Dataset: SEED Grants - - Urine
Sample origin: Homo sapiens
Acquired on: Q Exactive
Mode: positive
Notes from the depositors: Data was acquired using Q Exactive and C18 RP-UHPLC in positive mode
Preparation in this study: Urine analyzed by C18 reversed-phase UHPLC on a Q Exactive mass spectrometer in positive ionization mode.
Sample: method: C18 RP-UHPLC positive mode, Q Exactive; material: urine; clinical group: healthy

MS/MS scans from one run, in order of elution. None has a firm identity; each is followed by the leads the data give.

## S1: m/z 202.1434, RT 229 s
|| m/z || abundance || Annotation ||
|| 97.1012 || 1 ||  ||
|| 114.1276 || 100 || C7H16N+ loss of C3H4O3 ||
|| 115.1310 || 3 ||  ||
|| 156.1383 || 12 || C9H18NO+ loss of CH2O2 ||
|| 160.1331 || 14 || C8H18NO2+ loss of C2H2O ||
Interpretation: [M+H]+ of C10H19NO3, probably N-Acetylaminooctanoic acid, CCCCCCC(NC(C)=O)C(=O)O. Class: Carboxylic acids and derivatives.
Ranked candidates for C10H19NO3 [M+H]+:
- 0.73 N-Acetylaminooctanoic acid, CCCCCCC(NC(C)=O)C(=O)O
- 0.27 none of these

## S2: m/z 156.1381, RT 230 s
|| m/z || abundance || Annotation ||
|| 55.0547 || 10 || C4H7+ ||
|| 56.9651 || 1 ||  ||
|| 69.0701 || 12 || C5H9+ loss of C4H9NO ||
|| 72.9373 || 1 ||  ||
|| 83.0856 || 2 ||  ||
|| 86.0713 || 1 ||  ||
|| 97.0647 || 2 ||  ||
|| 97.1011 || 15 || C7H13+ loss of C2H5NO ||
|| 110.0713 || 3 ||  ||
|| 111.0552 || 1 ||  ||
|| 111.1167 || 4 || C8H15+ loss of CH3NO ||
|| 113.9634 || 1 ||  ||
|| 114.0661 || 38 ||  ||
|| 114.1276 || 100 || C7H16N+ loss of C2H2O ||
|| 115.1310 || 4 ||  ||
|| 128.0705 || 1 ||  ||
|| 139.1114 || 1 ||  ||
|| 140.0452 || 1 ||  ||
Interpretation: Ion formula probably C9H18NO+. May be an in-source fragment.

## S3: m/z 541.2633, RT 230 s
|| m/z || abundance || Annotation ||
|| 85.0284 || 6 || C4H5O2+ ||
|| 93.0698 || 5 || C7H9+ ||
|| 95.0854 || 6 || C7H11+ ||
|| 107.0855 || 5 || C8H11+ ||
|| 141.0182 || 9 || C6H5O4+ ||
|| 147.1168 || 6 || C11H15+ ||
|| 149.1325 || 19 || C11H17+ ||
|| 175.1118 || 6 || C12H15O+ ||
|| 225.1635 || 8 || C17H21+ ||
|| 227.1432 || 4 || C16H19O+ ||
|| 243.1740 || 10 || C17H23O+ ||
|| 251.1791 || 6 || C19H23+ ||
|| 253.1949 || 7 || C19H25+ ||
|| 265.1942 || 5 || C20H25+ ||
|| 269.1894 || 15 || C19H25O+ ||
|| 271.2053 || 11 || C19H27O+ ||
|| 281.1893 || 5 || C20H25O+ ||
|| 283.2046 || 6 || C20H27O+ ||
|| 287.2002 || 6 || C19H27O2+ ||
|| 293.1894 || 8 || C21H25O+ ||
|| 299.1996 || 15 || C20H27O2+ ||
|| 311.1996 || 32 || C21H27O2+ ||
|| 317.2102 || 10 || C20H29O3+ ||
|| 329.2107 || 95 || C21H29O3+ ||
|| 330.2140 || 10 ||  ||
|| 347.2217 || 100 || C21H31O4+ ||
|| 348.2250 || 11 ||  ||
|| 365.2325 || 12 || C21H33O5+ ||
Interpretation: [M+H]+ of C27H40O11; a weak lead is CC12CCC(OC3OC(C(=O)O)C(O)C(O)C3O)CC1CCC1C2C(=O)CC2(C)C1CCC2(O)C(=O)CO or something close to it. Class: Steroids and steroid derivatives.
Ranked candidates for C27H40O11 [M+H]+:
- 0.33 CC12CCC(OC3OC(C(=O)O)C(O)C(O)C3O)CC1CCC1C2C(=O)CC2(C)C1CCC2(O)C(=O)CO
- 0.23 CC12CCC(O)CC1CCC1C2C(=O)CC2(C)C1CCC2(O)C(=O)COC1OC(C(=O)O)C(O)C(O)C1O
- 0.44 none of these

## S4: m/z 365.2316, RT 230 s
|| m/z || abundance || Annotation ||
|| 81.0699 || 17 || C6H9+ ||
|| 93.0698 || 16 || C7H9+ ||
|| 95.0855 || 18 || C7H11+ ||
|| 105.0697 || 11 || C8H9+ ||
|| 107.0855 || 17 || C8H11+ ||
|| 121.0647 || 14 || C8H9O+ ||
|| 133.1008 || 11 || C10H13+ ||
|| 147.1167 || 15 || C11H15+ ||
|| 149.1325 || 46 || C11H17+ ||
|| 159.0802 || 12 || C11H11O+ ||
|| 159.1168 || 11 || C12H15+ ||
|| 161.0959 || 15 || C11H13O+ ||
|| 173.0960 || 14 || C12H13O+ ||
|| 175.1115 || 17 || C12H15O+ ||
|| 225.1640 || 21 ||  ||
|| 243.1743 || 24 || C17H23O+ ||
|| 253.1948 || 15 || C19H25+ ||
|| 265.1937 || 12 || C20H25+ ||
|| 269.1892 || 29 || C19H25O+ loss of C2H8O4 ||
|| 271.2043 || 15 || C19H27O+ loss of C2H6O4 ||
|| 281.1898 || 11 || C20H25O+ loss of CH8O4 ||
|| 293.1887 || 18 || C21H25O+ loss of H8O4 ||
|| 299.1998 || 23 || C20H27O2+ loss of CH6O3 ||
|| 311.1996 || 44 || C21H27O2+ loss of 3 H2O ||
|| 317.2112 || 15 || C20H29O3+ loss of CH4O2 ||
|| 329.2105 || 100 || C21H29O3+ loss of 2 H2O ||
|| 330.2151 || 11 ||  ||
|| 347.2216 || 79 || C21H31O4+ loss of H2O ||
Interpretation: [M+H]+ of C21H32O5; a weak lead is Tetrahydrocortisone, CC12CCC(O)CC1CCC1C2C(=O)CC2(C)C1CCC2(O)C(=O)CO or something close to it. Class: Steroids and steroid derivatives.
Ranked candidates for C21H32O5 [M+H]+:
- 0.43 Tetrahydrocortisone, CC12CCC(O)CC1CCC1C2C(=O)CC2(C)C1CCC2(O)C(=O)CO
- 0.09 18-Hydroxy-11-dehydrotetrahydrocorticosterone, CC12CCC(O)CC1CCC1C2C(=O)CC2(CO)C(C(=O)CO)CCC12
- 0.04 CC12C=CC(=O)CC1CCC1C2CCC2(C)C1C(O)CC2(O)C(O)CO
- 0.04 CC12C(=CC(=O)CC1O)CCC1C2CCC2(C)C1CCC2(O)C(O)CO
- 0.40 none of these

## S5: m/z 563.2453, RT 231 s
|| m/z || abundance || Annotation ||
|| 57.8930 || 2 ||  ||
|| 85.0285 || 12 || C4H5O2+ ||
|| 199.0210 || 28 || C6H8NaO6+ ||
|| 226.1805 || 3 ||  ||
|| 304.7797 || 3 ||  ||
|| 310.2012 || 4 ||  ||
|| 344.1184 || 10 ||  ||
|| 362.1262 || 12 ||  ||
|| 386.2897 || 3 ||  ||
|| 387.2142 || 100 || C21H32NaO5+ ||
|| 388.2182 || 14 ||  ||
|| 442.8235 || 3 ||  ||
|| 442.8928 || 3 ||  ||
|| 563.2466 || 13 || precursor ||
Interpretation: Likely formula C27H40O11 ([M+Na]+, ion C27H40NaO11+). A better scan would help confirm this.

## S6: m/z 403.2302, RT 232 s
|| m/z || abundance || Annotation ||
|| 60.0812 || 11 ||  ||
|| 67.0545 || 4 || C5H7+ ||
|| 69.0700 || 3 ||  ||
|| 71.0495 || 9 || C4H7O+ ||
|| 71.0857 || 3 || C5H11+ ||
|| 79.0544 || 4 || C6H7+ ||
|| 81.0698 || 15 || C6H9+ ||
|| 85.0285 || 21 || C4H5O2+ ||
|| 93.0701 || 8 || C7H9+ ||
|| 95.0855 || 15 || C7H11+ ||
|| 99.0803 || 5 || C6H11O+ ||
|| 107.0855 || 10 || C8H11+ ||
|| 109.1011 || 4 || C8H13+ ||
|| 121.1011 || 16 || C9H13+ ||
|| 122.0268 || 3 ||  ||
|| 133.1011 || 3 || C10H13+ ||
|| 135.1170 || 3 || C10H15+ ||
|| 144.1021 || 3 ||  ||
|| 160.0291 || 3 ||  ||
|| 163.1483 || 21 || C12H19+ ||
|| 164.1525 || 3 ||  ||
|| 181.1586 || 11 || C12H21O+ ||
|| 199.1692 || 4 || C12H23O2+ ||
|| 217.0749 || 3 ||  ||
|| 235.0856 || 4 ||  ||
|| 318.1037 || 8 ||  ||
|| 331.2089 || 71 || C15H32NaO6+ loss of C3H4O2 ||
|| 403.2303 || 100 || precursor ||
Interpretation: Ion formula probably C18H36NaO8+.
Ranked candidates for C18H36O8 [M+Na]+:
- 0.19 CCC(C)COCCOCCOCCOCCOCCOCCC(=O)O
- 0.06 CCCCCOCCOCCOCCOCCOCCOCCC(=O)O
- 0.75 none of these

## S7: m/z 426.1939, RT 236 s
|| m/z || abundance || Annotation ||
|| 93.0698 || 4 || C7H9+ ||
|| 97.1010 || 6 || C7H13+ ||
|| 109.1013 || 4 || C8H13+ ||
|| 121.1012 || 5 || C9H13+ ||
|| 125.0961 || 5 || C8H13O+ ||
|| 126.0221 || 12 || C2H8NO3S+ ||
|| 141.0700 || 8 || C11H9+ ||
|| 149.0960 || 9 || C10H13O+ ||
|| 165.0911 || 100 || C10H13O2+ ||
|| 166.0941 || 7 ||  ||
|| 177.0910 || 10 || C11H13O2+ ||
|| 182.0501 || 5 ||  ||
|| 189.0909 || 7 || C12H13O2+ ||
|| 191.1067 || 8 || C12H15O2+ ||
|| 197.1331 || 10 || C15H17+ ||
|| 199.1110 || 4 ||  ||
|| 203.1066 || 21 || C13H15O2+ ||
|| 205.1226 || 6 || C13H17O2+ ||
|| 208.0637 || 5 || C7H14NO4S+ ||
|| 231.1743 || 6 || C16H23O+ ||
|| 233.1895 || 6 || C16H25O+ ||
|| 251.1259 || 4 ||  ||
|| 251.1624 || 5 ||  ||
|| 273.1476 || 4 || C17H21O3+ ||
|| 273.1848 || 6 || C18H25O2+ ||
|| 283.1692 || 14 || C19H23O2+ ||
|| 301.1793 || 28 || C19H25O3+ ||
|| 426.1943 || 11 || precursor ||
Interpretation: Likely formula C21H31NO6S ([M+H]+, ion C21H32NO6S+).

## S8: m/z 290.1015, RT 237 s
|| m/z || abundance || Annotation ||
|| 76.0217 || 1 ||  ||
|| 77.0057 || 43 ||  ||
|| 81.0699 || 3 ||  ||
|| 93.0697 || 1 ||  ||
|| 94.0321 || 39 ||  ||
|| 95.0856 || 3 ||  ||
|| 115.0544 || 5 || C9H7+ ||
|| 133.1012 || 2 ||  ||
|| 135.1166 || 4 ||  ||
|| 137.1324 || 1 ||  ||
|| 143.0492 || 8 || C10H7O+ ||
|| 159.0440 || 1 ||  ||
|| 171.0441 || 6 || C11H7O2+ ||
|| 173.0596 || 4 ||  ||
|| 177.1274 || 1 ||  ||
|| 195.1379 || 2 ||  ||
|| 201.0545 || 100 || C12H9O3+ loss of C3H7NO2 ||
|| 202.0579 || 7 ||  ||
|| 235.1696 || 1 ||  ||
|| 273.1511 || 2 ||  ||
Interpretation: Ion formula probably C15H16NO5+. Class: Carboxylic acids and derivatives.

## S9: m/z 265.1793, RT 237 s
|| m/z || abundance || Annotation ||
|| 61.0401 || 19 ||  ||
|| 81.0700 || 40 || C6H9+ ||
|| 84.9597 || 21 ||  ||
|| 85.0287 || 16 || C4H5O2+ ||
|| 91.0543 || 26 || C7H7+ ||
|| 93.0698 || 37 || C7H9+ ||
|| 95.0856 || 34 || C7H11+ ||
|| 107.0856 || 22 || C8H11+ ||
|| 109.1013 || 18 || C8H13+ ||
|| 119.0855 || 23 || C9H11+ ||
|| 121.1013 || 20 || C9H13+ ||
|| 130.0499 || 68 ||  ||
|| 131.0853 || 29 || C10H11+ ||
|| 133.1012 || 18 || C10H13+ ||
|| 135.1170 || 20 || C10H15+ ||
|| 144.9921 || 25 ||  ||
|| 145.1012 || 21 || C11H13+ ||
|| 149.0958 || 16 || C10H13O+ ||
|| 151.0753 || 21 || C9H11O2+ ||
|| 159.1175 || 16 || C12H15+ ||
|| 163.0026 || 100 ||  ||
|| 187.1484 || 37 || C14H19+ loss of C2H6O3 ||
|| 191.1072 || 19 || C12H15O2+ loss of C4H10O ||
|| 201.1636 || 21 || C15H21+ loss of CH2O2 + H2O ||
|| 207.1018 || 40 || C12H15O3+ loss of C4H10 ||
|| 229.1586 || 36 || C16H21O+ loss of 2 H2O ||
|| 247.1692 || 93 || C16H23O2+ loss of H2O ||
|| 265.1805 || 36 || precursor ||
Interpretation: Composition C16H25O3+; not identified further.

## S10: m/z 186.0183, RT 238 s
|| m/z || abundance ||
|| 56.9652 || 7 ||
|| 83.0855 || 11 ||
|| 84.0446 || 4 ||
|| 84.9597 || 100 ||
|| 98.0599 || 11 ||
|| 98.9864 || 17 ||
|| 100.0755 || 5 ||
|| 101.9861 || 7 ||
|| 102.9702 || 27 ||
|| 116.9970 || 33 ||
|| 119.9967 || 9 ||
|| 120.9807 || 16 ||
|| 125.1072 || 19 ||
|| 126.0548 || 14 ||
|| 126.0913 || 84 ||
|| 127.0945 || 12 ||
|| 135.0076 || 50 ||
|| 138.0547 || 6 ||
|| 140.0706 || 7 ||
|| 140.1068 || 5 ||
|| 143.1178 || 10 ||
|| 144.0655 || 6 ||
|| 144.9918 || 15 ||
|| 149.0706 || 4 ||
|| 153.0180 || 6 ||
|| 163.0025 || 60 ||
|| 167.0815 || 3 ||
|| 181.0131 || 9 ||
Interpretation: Formula: undetermined. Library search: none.

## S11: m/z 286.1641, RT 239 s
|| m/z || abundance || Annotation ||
|| 69.0702 || 38 || C5H9+ ||
|| 81.0699 || 15 || C6H9+ ||
|| 84.0444 || 30 || C4H6NO+ ||
|| 85.0284 || 61 || C4H5O2+ ||
|| 93.0697 || 13 || C7H9+ ||
|| 97.0648 || 41 || C6H9O+ ||
|| 97.1011 || 16 || C7H13+ ||
|| 102.0549 || 16 || C4H8NO2+ ||
|| 111.1167 || 19 || C8H15+ ||
|| 121.0648 || 13 || C8H9O+ ||
|| 121.1011 || 16 || C9H13+ ||
|| 130.0498 || 97 || C5H8NO3+ ||
|| 131.0856 || 18 || C10H11+ ||
|| 139.1118 || 34 || C9H15O+ ||
|| 145.1012 || 20 || C11H13+ ||
|| 147.0768 || 16 ||  ||
|| 148.0604 || 100 || C5H10NO4+ ||
|| 149.0961 || 12 || C10H13O+ ||
|| 169.1012 || 21 || C13H13+ ||
|| 173.0962 || 30 || C12H13O+ ||
|| 187.1118 || 41 || C13H15O+ loss of CH9NO4 ||
|| 189.1274 || 21 || C13H17O+ loss of CH7NO4 ||
|| 191.1068 || 46 || C12H15O2+ loss of C2H9NO3 ||
|| 205.1226 || 20 || C13H17O2+ loss of CH7NO3 ||
|| 215.1068 || 53 || C14H15O2+ loss of H9NO3 ||
|| 233.1171 || 67 || C14H17O3+ loss of 2 H2O + NH3 ||
|| 251.1276 || 32 || C14H19O4+ loss of H2O + NH3 ||
|| 286.1642 || 52 || precursor ||
Interpretation: A weak lead: FA 9:1 amide of glutamic acid, C14H23NO5, [M+H]+.

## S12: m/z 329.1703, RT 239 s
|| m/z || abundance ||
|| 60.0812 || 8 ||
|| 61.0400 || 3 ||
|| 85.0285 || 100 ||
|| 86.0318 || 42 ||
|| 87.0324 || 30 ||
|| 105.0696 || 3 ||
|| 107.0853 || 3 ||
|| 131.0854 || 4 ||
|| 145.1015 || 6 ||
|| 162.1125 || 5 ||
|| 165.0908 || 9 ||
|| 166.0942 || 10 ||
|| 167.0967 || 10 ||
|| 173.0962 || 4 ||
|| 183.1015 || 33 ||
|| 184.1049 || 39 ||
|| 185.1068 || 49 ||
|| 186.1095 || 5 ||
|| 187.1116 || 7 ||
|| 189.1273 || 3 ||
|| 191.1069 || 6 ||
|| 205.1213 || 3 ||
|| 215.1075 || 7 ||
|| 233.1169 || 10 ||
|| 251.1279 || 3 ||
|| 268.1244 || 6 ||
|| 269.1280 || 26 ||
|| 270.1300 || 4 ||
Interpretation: By mass alone: 145.1015 C11H13+, 85.0285 C4H5O2+, 60.0812 C3H10N+. Formula: undetermined. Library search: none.

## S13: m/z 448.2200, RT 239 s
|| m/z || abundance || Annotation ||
|| 81.0699 || 6 || C6H9+ ||
|| 85.0283 || 5 || C4H5O2+ ||
|| 95.0855 || 12 || C7H11+ ||
|| 107.0856 || 3 ||  ||
|| 109.1013 || 9 || C8H13+ ||
|| 121.1011 || 6 || C9H13+ ||
|| 123.1168 || 3 ||  ||
|| 133.1010 || 3 ||  ||
|| 135.0805 || 12 || C9H11O+ ||
|| 135.1167 || 3 ||  ||
|| 137.1325 || 3 ||  ||
|| 159.1170 || 4 ||  ||
|| 173.1326 || 5 || C13H17+ ||
|| 177.1271 || 5 || C12H17O+ ||
|| 177.1637 || 3 ||  ||
|| 181.0858 || 100 || C10H13O3+ ||
|| 182.0891 || 5 ||  ||
|| 183.1170 || 3 ||  ||
|| 191.1430 || 4 || C13H19O+ ||
|| 195.1378 || 4 ||  ||
|| 201.1273 || 7 || C14H17O+ ||
|| 201.1635 || 3 ||  ||
|| 219.1380 || 21 || C14H19O2+ ||
|| 219.1746 || 4 ||  ||
|| 237.1485 || 53 || C14H21O3+ ||
|| 237.1852 || 31 || C15H25O2+ ||
|| 238.1522 || 4 ||  ||
|| 255.1590 || 5 || C14H23O4+ ||
Interpretation: Ion formula probably C20H34NO10+.

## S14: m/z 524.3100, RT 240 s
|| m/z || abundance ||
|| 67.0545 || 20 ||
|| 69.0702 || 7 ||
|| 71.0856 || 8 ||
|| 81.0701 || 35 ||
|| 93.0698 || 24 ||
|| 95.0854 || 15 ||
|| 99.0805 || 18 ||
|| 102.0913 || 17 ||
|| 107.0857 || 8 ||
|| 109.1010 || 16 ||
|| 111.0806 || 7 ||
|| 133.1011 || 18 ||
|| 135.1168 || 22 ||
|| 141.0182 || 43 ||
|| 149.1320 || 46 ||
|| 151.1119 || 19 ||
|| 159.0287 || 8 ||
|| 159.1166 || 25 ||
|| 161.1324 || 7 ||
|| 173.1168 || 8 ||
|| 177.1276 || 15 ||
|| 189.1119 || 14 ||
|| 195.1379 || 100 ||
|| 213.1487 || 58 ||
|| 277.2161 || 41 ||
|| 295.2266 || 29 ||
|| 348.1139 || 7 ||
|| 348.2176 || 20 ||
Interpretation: By mass alone: 161.1324 C12H17+, 159.1166 C12H15+, 151.1119 C10H15O+, 149.1320 C11H17+, 135.1168 C10H15+, 133.1011 C10H13+, 111.0806 C7H11O+, 109.1010 C8H13+, 107.0857 C8H11+, 102.0913 C5H12NO+, 99.0805 C6H11O+, 95.0854 C7H11+, 93.0698 C7H9+, 81.0701 C6H9+, 71.0856 C5H11+, 69.0702 C5H9+, 67.0545 C5H7+. Formula: undetermined. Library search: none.

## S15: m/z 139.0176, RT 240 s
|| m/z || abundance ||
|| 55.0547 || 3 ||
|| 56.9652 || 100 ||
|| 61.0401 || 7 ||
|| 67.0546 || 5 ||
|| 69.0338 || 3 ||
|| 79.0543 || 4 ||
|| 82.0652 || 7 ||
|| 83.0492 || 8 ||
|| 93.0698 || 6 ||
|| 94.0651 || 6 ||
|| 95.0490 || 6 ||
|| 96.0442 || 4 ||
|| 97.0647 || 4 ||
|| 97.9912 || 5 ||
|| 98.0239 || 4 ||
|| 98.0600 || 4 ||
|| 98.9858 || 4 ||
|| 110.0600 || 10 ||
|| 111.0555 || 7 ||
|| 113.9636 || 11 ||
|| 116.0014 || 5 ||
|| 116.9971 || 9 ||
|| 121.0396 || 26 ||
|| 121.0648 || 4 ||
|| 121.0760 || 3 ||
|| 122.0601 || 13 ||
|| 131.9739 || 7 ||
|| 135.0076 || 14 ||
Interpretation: Formula: undetermined. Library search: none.

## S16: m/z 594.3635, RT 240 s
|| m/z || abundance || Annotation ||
|| 51.0332 || 1 ||  ||
|| 62.0511 || 1 ||  ||
|| 84.0445 || 20 || C4H6NO+ ||
|| 99.8747 || 2 ||  ||
|| 114.0663 || 2 ||  ||
|| 126.0549 || 87 || C6H8NO2+ ||
|| 132.9704 || 2 ||  ||
|| 138.0548 || 45 || C7H8NO2+ ||
|| 144.0658 || 8 || C6H10NO3+ ||
|| 159.1169 || 4 ||  ||
|| 161.1329 || 2 ||  ||
|| 168.0658 || 20 || C8H10NO3+ ||
|| 186.0757 || 14 || C8H12NO4+ ||
|| 204.0867 || 100 || C8H14NO5+ ||
|| 205.0897 || 3 ||  ||
|| 229.2917 || 2 ||  ||
|| 336.2903 || 2 ||  ||
|| 564.1402 || 2 ||  ||
Interpretation: [M+H]+ of C32H51NO9; a weak lead is CC(=O)NC1C(OC2C=C3CC(O)CCC3(C)C3CCC4(C)C(C(C)CCC(=O)O)CCC4C23)OC(CO)C(O)C1O or something close to it.
Ranked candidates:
- 0.34 CC(=O)NC1C(OC2C=C3CC(O)CCC3(C)C3CCC4(C)C(C(C)CCC(=O)O)CCC4C23)OC(CO)C(O)C1O as [M+H]+
- 0.08 CC(=O)NC1C(OC2CCC3(C)C(C2)C(O)C(O)C2C4CCC(C(C)CCC(=O)O)C4(C)CCC23)OC(CO)C(O)C1O as [M+H-H2O]+
- 0.58 none of these

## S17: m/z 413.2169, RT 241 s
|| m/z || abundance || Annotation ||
|| 67.0546 || 6 || C5H7+ ||
|| 76.0396 || 10 ||  ||
|| 81.0701 || 19 || C6H9+ ||
|| 85.0284 || 15 || C4H5O2+ ||
|| 95.0855 || 70 || C7H11+ ||
|| 107.0851 || 11 || C8H11+ ||
|| 109.1011 || 53 || C8H13+ ||
|| 113.0232 || 7 || C5H5O3+ ||
|| 121.1011 || 28 || C9H13+ ||
|| 123.1166 || 20 || C9H15+ ||
|| 133.1010 || 8 || C10H13+ ||
|| 135.0804 || 19 || C9H11O+ ||
|| 135.1169 || 10 || C10H15+ ||
|| 137.1326 || 12 || C10H17+ ||
|| 145.1010 || 6 || C11H13+ ||
|| 159.1167 || 6 || C12H15+ ||
|| 161.1327 || 7 || C12H17+ ||
|| 163.1118 || 8 || C11H15O+ ||
|| 177.1274 || 59 || C12H17O+ ||
|| 177.1630 || 13 || C13H21+ ||
|| 191.1432 || 7 || C13H19O+ ||
|| 197.0808 || 63 || C10H13O4+ ||
|| 201.1635 || 7 || C15H21+ ||
|| 218.1625 || 8 ||  ||
|| 219.1753 || 9 ||  ||
|| 237.1483 || 16 || C14H21O3+ ||
|| 237.1848 || 100 || C15H25O2+ ||
|| 238.1880 || 11 ||  ||
Interpretation: Likely formula C21H32O8 ([M+H]+, ion C21H33O8+).

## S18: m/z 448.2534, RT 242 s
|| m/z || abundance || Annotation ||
|| 61.0401 || 18 ||  ||
|| 67.0544 || 4 ||  ||
|| 81.0700 || 13 || C6H9+ ||
|| 85.0285 || 4 || C4H5O2+ ||
|| 91.0541 || 5 || C7H7+ ||
|| 93.0697 || 6 || C7H9+ ||
|| 95.0856 || 28 || C7H11+ ||
|| 107.0855 || 7 || C8H11+ ||
|| 109.1011 || 25 || C8H13+ ||
|| 121.1011 || 12 || C9H13+ ||
|| 123.1168 || 8 || C9H15+ ||
|| 133.1010 || 5 || C10H13+ ||
|| 135.0802 || 4 ||  ||
|| 135.1163 || 8 || C10H15+ ||
|| 137.1325 || 5 || C10H17+ ||
|| 149.1327 || 8 || C11H17+ ||
|| 159.1168 || 5 || C12H15+ ||
|| 167.0705 || 5 || C9H11O3+ ||
|| 177.1272 || 16 || C12H17O+ ||
|| 177.1628 || 8 || C13H21+ ||
|| 191.1427 || 4 || C13H19O+ ||
|| 195.1384 || 15 || C12H19O2+ ||
|| 201.1639 || 4 || C15H21+ ||
|| 219.1381 || 13 || C14H19O2+ ||
|| 219.1739 || 10 || C15H23O+ ||
|| 237.1494 || 16 || C14H21O3+ ||
|| 237.1847 || 100 || C15H25O2+ ||
|| 238.1889 || 8 ||  ||
Interpretation: Likely formula C21H34O9 ([M+NH4]+, ion C21H38NO9+).

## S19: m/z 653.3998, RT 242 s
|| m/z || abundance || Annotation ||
|| 76.0394 || 3 ||  ||
|| 84.0444 || 12 || C4H6NO+ ||
|| 96.0442 || 3 ||  ||
|| 98.0600 || 4 || C5H8NO+ ||
|| 107.0853 || 1 ||  ||
|| 109.0283 || 2 ||  ||
|| 121.1010 || 1 ||  ||
|| 126.0549 || 53 || C6H8NO2+ ||
|| 127.0389 || 1 ||  ||
|| 127.0582 || 1 ||  ||
|| 135.1168 || 1 ||  ||
|| 138.0548 || 96 || C7H8NO2+ ||
|| 139.0583 || 3 ||  ||
|| 144.0654 || 19 || C6H10NO3+ ||
|| 149.1324 || 1 ||  ||
|| 158.0810 || 2 ||  ||
|| 161.1321 || 2 ||  ||
|| 168.0654 || 38 || C8H10NO3+ ||
|| 169.0688 || 1 ||  ||
|| 175.1478 || 2 ||  ||
|| 186.0759 || 37 || C8H12NO4+ ||
|| 201.1639 || 1 ||  ||
|| 204.0866 || 100 || C8H14NO5+ ||
|| 205.0902 || 3 ||  ||
|| 222.0972 || 5 || C8H16NO6+ ||
|| 321.2567 || 1 ||  ||
|| 339.2676 || 2 ||  ||
|| 414.2998 || 4 ||  ||
Interpretation: [M+H]+ of C34H56N2O10; a weak lead is CC(=O)NC1C(OC2CCC3(C)C(C2)CC(O)C2C3CCC3(C)C(C(C)CCC(=O)NCC(=O)O)CCC23)OC(CO)C(O)C1O or something close to it. Class: Steroids and steroid derivatives.
Ranked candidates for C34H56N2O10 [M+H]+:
- 0.30 CC(=O)NC1C(OC2CC3CC(O)CCC3(C)C3CCC4(C)C(C(C)CCC(=O)NCC(=O)O)CCC4C23)OC(CO)C(O)C1O
- 0.20 CC(=O)NC1C(OC2CCC3(C)C(C2)CC(O)C2C3CCC3(C)C(C(C)CCC(=O)NCC(=O)O)CCC23)OC(CO)C(O)C1O
- 0.50 none of these
